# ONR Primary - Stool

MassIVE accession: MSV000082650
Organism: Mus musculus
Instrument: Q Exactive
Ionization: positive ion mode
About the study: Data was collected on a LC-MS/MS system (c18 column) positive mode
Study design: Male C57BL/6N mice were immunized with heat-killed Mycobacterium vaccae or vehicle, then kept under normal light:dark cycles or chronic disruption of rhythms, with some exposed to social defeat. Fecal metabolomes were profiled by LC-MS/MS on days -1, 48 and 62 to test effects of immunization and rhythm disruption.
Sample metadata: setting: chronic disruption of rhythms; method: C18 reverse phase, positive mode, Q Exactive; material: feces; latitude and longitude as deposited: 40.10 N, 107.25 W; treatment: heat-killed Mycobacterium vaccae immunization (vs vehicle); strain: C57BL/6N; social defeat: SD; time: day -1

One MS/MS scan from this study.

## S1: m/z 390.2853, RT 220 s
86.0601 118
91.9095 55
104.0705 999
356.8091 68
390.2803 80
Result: Tentative composition C20H40NO6+. This ion alone may not settle the call.
